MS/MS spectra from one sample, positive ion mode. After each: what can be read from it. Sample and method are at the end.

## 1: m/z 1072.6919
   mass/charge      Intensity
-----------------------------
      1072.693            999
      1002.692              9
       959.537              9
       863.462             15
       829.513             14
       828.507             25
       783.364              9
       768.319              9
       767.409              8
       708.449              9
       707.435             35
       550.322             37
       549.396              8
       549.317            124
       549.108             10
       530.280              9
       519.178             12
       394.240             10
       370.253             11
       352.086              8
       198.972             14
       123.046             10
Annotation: Tentative composition C54H95N7NaO13+. Retention time: 485 s.

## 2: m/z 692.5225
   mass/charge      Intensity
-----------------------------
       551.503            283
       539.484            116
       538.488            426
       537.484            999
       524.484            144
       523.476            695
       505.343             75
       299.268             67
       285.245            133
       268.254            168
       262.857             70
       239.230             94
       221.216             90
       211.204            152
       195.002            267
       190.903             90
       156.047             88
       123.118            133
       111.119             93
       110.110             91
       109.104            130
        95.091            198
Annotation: Probably PE 32:0, C37H74NO8P, as [M+H]+. Retention time: 544 s.
Annotated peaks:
- 123.118 C9H15+
- 285.245 C17H33O3+
- 524.484 C36H62NO+
- 551.503 C35H67O4+

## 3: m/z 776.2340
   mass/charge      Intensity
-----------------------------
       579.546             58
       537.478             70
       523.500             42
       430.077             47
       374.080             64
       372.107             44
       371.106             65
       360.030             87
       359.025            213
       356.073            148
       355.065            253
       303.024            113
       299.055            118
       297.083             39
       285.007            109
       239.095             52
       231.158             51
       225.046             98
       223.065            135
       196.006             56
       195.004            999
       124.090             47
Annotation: Likely siloxane background ion. This scan alone may not settle the call. Retention time: 544 s.

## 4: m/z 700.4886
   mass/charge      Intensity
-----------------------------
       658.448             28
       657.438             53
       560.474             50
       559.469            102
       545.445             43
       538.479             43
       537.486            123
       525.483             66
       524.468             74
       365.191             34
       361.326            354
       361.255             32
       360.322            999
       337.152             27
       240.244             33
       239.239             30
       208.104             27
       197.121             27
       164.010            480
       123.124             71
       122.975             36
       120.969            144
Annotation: Likely formula C36H72NO8P ([M+Na]+, ion C36H72NNaO8P+). This scan alone may not settle the call. Retention time: 504 s.
Annotated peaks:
- 120.969 C2H2O4P+
- 360.322 C22H43NNaO+
- 559.469 C34H64NaO4+

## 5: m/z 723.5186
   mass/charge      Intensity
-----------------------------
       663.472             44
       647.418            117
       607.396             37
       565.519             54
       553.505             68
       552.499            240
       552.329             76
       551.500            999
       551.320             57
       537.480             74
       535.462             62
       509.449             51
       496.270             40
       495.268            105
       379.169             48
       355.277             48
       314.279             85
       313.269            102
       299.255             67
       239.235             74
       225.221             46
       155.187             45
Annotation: Tentative composition C38H76O10P+. Retention time: 565 s.
Annotated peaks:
- 225.221 C15H29O+
- 535.462 C30H63O7+
- 565.519 C36H69O4+

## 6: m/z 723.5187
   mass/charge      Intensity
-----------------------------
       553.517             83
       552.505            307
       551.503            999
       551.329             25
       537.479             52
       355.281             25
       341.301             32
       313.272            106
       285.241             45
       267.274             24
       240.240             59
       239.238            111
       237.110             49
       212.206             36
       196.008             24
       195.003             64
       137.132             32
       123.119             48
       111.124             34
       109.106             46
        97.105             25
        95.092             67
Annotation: Tentative composition C38H76O10P+. Retention time: 527 s.
Annotated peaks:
- 239.238 C16H31O+
- 285.241 C17H33O3+
- 313.272 C19H37O3+
- 551.503 C35H67O4+

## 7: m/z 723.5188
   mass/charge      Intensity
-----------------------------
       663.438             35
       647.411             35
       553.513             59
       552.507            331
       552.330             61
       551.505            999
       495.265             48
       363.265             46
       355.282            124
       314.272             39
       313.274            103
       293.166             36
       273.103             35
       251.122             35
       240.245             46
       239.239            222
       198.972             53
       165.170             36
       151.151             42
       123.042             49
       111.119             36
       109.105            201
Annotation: Tentative composition C38H76O10P+. Retention time: 563 s.
Annotated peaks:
- 239.239 C16H31O+
- 313.274 C19H37O3+
- 363.265 C19H40O4P+
- 551.505 C35H67O4+

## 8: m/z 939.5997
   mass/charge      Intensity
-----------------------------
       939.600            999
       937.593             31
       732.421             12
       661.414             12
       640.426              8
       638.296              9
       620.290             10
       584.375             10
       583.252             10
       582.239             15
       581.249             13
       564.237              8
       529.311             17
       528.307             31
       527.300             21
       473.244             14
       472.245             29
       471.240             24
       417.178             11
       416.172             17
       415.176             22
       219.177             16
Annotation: [M+Na]+ of C56H84O10; best candidate, uncertain: CC(C)(C)c1cc(CCC(=O)OCC(CO)(COC(=O)CCc2cc(C(C)(C)C)c(O)c(C(C)(C)C)c2)COC(=O)CCc2cc(C(C)(C)C)c(O)c(C(C)(C)C)c2)cc(C(C)(C)C)c1O. This ion alone may not settle the call. Retention time: 523 s.
Annotated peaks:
- 417.178 C19H29O10+
- 473.244 C32H34NaO2+
- 581.249 C34H38NaO7+

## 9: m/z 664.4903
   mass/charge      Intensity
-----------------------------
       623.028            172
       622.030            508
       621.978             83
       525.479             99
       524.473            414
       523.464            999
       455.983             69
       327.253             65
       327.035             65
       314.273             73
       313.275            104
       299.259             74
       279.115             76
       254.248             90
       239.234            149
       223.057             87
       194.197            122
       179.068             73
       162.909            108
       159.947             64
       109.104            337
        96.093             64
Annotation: Tentative composition C35H71NO8P+. Retention time: 492 s.
Annotated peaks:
- 254.248 C16H32NO+
- 279.115 C15H20O3P+
- 299.259 C18H35O3+
- 313.275 C19H37O3+
- 327.253 C19H35O4+

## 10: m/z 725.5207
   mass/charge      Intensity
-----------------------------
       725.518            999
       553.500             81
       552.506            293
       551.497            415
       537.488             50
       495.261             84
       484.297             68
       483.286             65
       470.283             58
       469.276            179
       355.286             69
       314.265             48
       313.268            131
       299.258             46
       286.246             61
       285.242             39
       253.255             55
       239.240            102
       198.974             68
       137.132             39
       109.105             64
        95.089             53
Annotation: Tentative composition C38H76O10P+. What was isolated is the M+2 isotope of that ion. Retention time: 571 s.

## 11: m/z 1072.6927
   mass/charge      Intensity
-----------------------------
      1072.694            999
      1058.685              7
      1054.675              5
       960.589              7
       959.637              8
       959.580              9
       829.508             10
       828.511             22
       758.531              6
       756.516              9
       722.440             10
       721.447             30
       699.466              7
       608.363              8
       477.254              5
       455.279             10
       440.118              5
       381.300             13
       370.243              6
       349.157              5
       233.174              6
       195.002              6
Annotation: Likely formula C54H95N7O13 ([M+Na]+, ion C54H95N7NaO13+). This scan alone may not settle the call. Retention time: 475 s.
Annotated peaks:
- 1054.675 C54H93N7NaO12+ (loss of H2O)
- 1072.694 precursor

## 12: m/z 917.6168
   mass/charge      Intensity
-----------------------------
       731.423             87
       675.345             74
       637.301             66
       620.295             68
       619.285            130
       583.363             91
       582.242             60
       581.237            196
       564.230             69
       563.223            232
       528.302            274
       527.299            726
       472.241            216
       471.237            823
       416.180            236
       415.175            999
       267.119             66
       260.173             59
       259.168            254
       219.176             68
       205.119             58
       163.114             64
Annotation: [M+H]+ of C56H84O10; best candidate, uncertain: CC(C)(C)c1cc(CCC(=O)OCC(CO)(COC(=O)CCc2cc(C(C)(C)C)c(O)c(C(C)(C)C)c2)COC(=O)CCc2cc(C(C)(C)C)c(O)c(C(C)(C)C)c2)cc(C(C)(C)C)c1O. This scan alone may not settle the call. Retention time: 524 s.
Annotated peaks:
- 219.176 C15H23O+
- 267.119 C21H15+
- 415.175 C23H27O7+
- 527.299 C31H43O7+
- 581.237 C32H37O10+
- 583.363 C35H51O7+
- 637.301 C36H45O10+
- 731.423 C44H59O9+
Structure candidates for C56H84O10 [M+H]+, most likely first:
- CC(C)(C)c1cc(CCC(=O)OCC(CO)(COC(=O)CCc2cc(C(C)(C)C)c(O)c(C(C)(C)C)c2)COC(=O)CCc2cc(C(C)(C)C)c(O)c(C(C)(C)C)c2)cc(C(C)(C)C)c1O: 0.68
- none of these: 0.32

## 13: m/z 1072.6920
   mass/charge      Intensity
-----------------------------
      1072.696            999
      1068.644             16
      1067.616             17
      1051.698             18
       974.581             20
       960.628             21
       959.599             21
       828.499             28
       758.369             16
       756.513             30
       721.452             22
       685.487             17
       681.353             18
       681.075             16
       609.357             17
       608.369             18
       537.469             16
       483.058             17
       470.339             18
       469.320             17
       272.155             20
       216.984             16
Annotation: Likely formula C54H95N7O13 ([M+Na]+, ion C54H95N7NaO13+). This scan alone may not settle the call. Retention time: 476 s.
Annotated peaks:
- 272.155 C7H22N5O6+
- 974.581 C47H81N7NaO13+ (loss of C7H14)
- 1072.696 precursor

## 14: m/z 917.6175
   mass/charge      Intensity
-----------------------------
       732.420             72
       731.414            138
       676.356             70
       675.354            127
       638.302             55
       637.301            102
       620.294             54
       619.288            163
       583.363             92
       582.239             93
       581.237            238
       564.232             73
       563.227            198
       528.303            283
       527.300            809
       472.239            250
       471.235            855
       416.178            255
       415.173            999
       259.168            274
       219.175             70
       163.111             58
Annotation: [M+H]+ of C56H84O10; best candidate, uncertain: CC(C)(C)c1cc(CCC(=O)OCC(CO)(COC(=O)CCc2cc(C(C)(C)C)c(O)c(C(C)(C)C)c2)COC(=O)CCc2cc(C(C)(C)C)c(O)c(C(C)(C)C)c2)cc(C(C)(C)C)c1O. This scan alone may not settle the call. Retention time: 523 s.
Annotated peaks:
- 163.111 C11H15O+
- 219.175 C15H23O+
- 259.168 C17H23O2+
- 527.300 C31H43O7+
- 563.227 C32H35O9+
- 581.237 C32H37O10+
- 583.363 C35H51O7+
- 619.288 C36H43O9+
- 637.301 C36H45O10+
- 675.354 C40H51O9+
- 731.414 C44H59O9+
Structure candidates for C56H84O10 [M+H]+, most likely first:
- CC(C)(C)c1cc(CCC(=O)OCC(CO)(COC(=O)CCc2cc(C(C)(C)C)c(O)c(C(C)(C)C)c2)COC(=O)CCc2cc(C(C)(C)C)c(O)c(C(C)(C)C)c2)cc(C(C)(C)C)c1O: 0.64
- none of these: 0.36

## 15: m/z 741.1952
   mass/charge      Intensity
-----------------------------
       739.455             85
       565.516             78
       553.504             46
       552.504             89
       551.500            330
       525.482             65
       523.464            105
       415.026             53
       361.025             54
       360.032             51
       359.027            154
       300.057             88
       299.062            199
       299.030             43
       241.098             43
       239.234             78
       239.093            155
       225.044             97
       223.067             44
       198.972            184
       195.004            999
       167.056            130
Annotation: Likely siloxane background ion. This scan alone may not settle the call. Retention time: 544 s.

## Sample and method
Source: Bacillus subtilis
Instrument: maXis
Strain: EA-CB0015
Genotype: morphotype S
Project: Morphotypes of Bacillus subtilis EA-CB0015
Tags: Bacillus subtilis, Morphotype B. subtilis
Accession: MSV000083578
